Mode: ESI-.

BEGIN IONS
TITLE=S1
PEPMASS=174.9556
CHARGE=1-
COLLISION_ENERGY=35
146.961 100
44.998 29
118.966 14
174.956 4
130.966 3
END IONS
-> Likely inorganic or metal-containing ion. tR 0.7 min.

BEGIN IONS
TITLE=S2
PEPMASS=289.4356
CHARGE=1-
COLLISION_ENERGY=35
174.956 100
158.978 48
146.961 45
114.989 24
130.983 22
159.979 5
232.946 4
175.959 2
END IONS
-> Likely inorganic or metal-containing ion. tR 0.6 min.

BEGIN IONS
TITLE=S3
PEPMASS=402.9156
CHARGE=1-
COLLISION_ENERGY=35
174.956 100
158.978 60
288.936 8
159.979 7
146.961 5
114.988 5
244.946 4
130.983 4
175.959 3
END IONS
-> Likely inorganic or metal-containing ion. tR 0.6 min.

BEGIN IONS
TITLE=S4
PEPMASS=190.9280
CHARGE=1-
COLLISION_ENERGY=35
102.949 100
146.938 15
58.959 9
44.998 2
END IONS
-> Likely inorganic or metal-containing ion. tR 0.1 min.

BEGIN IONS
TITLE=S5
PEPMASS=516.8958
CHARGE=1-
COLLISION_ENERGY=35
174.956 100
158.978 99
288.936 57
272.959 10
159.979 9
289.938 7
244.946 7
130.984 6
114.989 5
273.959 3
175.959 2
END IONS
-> Likely inorganic or metal-containing ion. tR 0.6 min.

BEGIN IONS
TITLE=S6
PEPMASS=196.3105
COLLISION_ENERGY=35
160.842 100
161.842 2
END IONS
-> Likely inorganic or metal-containing ion. tR 0.4 min.

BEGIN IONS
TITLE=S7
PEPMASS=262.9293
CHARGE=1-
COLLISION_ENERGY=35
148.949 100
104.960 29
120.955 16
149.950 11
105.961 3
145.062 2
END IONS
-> Likely inorganic or metal-containing ion. tR 0.6 min.

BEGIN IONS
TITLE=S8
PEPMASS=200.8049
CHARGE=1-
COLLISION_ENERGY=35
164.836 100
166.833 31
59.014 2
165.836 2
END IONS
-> Likely inorganic or metal-containing ion. The spectrum may be mixed. tR 0.4 min.

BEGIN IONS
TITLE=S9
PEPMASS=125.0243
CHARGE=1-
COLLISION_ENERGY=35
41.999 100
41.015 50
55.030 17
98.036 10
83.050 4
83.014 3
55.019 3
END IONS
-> Small ions: 55.030 C2H3N2-. No formula scored well. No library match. The spectrum may be mixed. tR 0.5 min.

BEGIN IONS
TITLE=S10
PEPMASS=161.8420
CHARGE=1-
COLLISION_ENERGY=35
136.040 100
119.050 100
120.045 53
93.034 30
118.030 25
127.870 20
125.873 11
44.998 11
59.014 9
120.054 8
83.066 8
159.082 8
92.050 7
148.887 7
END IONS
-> No formula scored well. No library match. The spectrum may be mixed. tR 0.4 min.

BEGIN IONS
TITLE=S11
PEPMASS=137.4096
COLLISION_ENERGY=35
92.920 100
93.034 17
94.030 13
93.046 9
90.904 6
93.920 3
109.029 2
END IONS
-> No formula scored well. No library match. tR 0.1 min.

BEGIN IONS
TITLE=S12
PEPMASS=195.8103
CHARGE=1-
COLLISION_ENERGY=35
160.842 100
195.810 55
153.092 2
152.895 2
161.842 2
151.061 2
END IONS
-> Likely inorganic or metal-containing ion. tR 0.1 min.

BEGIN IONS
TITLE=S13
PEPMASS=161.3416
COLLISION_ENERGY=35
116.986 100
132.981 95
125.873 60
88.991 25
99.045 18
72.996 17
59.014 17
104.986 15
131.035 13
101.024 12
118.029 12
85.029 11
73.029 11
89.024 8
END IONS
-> No formula scored well. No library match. tR 0.6 min.

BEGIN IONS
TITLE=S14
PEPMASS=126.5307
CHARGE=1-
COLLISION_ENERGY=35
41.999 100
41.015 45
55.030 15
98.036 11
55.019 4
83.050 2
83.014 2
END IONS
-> No formula scored well. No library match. tR 0.4 min.

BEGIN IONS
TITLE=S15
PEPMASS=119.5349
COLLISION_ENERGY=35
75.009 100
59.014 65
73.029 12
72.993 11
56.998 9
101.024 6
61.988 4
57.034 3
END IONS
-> No formula scored well. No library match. tR 0.5 min.

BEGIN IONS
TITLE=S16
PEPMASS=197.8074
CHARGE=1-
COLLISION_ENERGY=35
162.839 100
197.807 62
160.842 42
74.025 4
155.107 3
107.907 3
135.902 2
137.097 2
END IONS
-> Likely inorganic or metal-containing ion. tR 0.1 min.

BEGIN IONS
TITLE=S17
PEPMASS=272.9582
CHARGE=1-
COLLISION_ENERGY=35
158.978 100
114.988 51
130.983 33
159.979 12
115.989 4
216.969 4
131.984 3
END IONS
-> Likely inorganic or metal-containing ion. tR 0.6 min.

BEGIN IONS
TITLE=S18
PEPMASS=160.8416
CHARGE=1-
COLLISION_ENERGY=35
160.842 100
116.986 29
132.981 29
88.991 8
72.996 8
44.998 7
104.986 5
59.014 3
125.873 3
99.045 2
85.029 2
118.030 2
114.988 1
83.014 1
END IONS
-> No formula scored well. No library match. tR 0.6 min.

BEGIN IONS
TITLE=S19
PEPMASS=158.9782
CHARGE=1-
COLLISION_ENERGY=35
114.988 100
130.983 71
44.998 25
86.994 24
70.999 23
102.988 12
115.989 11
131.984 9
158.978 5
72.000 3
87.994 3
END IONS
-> Probably not a sample metabolite as such: magnesium adduct ion, MgC3H3O6-. tR 0.7 min.

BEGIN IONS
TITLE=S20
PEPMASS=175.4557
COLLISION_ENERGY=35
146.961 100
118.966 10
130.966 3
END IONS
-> Likely inorganic or metal-containing ion. tR 0.7 min.

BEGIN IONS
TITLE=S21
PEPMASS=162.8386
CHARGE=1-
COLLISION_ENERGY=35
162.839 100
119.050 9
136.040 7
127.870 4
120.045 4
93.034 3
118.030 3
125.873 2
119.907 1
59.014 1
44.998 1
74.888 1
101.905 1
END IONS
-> No formula scored well. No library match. tR 0.6 min.

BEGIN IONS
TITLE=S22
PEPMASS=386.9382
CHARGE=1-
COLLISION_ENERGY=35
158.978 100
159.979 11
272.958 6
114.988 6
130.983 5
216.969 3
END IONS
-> Likely inorganic or metal-containing ion. tR 0.6 min.

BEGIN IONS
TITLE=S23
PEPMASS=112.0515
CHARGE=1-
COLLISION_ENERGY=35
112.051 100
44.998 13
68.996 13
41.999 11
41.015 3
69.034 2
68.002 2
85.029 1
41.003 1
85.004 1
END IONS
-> Ion C4H6N3O-, likely [M-H]- of C4H7N3O; structure open. tR 0.3 min.

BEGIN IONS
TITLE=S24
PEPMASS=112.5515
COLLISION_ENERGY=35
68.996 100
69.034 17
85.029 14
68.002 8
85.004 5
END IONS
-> No formula scored well. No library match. tR 0.3 min.

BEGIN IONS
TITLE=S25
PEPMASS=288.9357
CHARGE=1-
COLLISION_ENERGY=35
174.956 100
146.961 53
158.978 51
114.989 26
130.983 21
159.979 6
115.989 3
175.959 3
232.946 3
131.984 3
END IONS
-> Likely inorganic or metal-containing ion. tR 0.6 min.

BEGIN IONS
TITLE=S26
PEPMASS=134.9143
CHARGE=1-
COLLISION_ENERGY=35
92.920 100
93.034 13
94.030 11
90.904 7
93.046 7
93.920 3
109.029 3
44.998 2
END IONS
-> No formula scored well. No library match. The spectrum may be mixed. tR 0.1 min.

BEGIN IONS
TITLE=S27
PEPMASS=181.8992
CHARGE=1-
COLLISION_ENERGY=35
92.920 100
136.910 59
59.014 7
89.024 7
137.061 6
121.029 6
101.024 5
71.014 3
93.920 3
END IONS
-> No formula scored well. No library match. The spectrum may be mixed. tR 0.1 min.

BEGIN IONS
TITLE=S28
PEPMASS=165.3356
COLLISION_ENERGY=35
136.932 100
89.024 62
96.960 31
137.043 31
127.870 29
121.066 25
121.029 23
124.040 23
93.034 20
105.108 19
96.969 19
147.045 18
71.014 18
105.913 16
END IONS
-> No formula scored well. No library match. tR 0.1 min.

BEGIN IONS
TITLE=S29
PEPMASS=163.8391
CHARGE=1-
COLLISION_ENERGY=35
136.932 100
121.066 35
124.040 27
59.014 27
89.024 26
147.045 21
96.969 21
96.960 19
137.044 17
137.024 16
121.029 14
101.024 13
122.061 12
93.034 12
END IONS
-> No formula scored well. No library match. The spectrum may be mixed. tR 0.2 min.

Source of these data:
Acquired on: Thermo Orbitrap Exploris 480
Preparation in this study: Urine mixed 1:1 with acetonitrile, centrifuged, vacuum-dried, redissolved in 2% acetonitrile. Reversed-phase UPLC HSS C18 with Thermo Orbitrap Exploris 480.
Run type: pooled QC
This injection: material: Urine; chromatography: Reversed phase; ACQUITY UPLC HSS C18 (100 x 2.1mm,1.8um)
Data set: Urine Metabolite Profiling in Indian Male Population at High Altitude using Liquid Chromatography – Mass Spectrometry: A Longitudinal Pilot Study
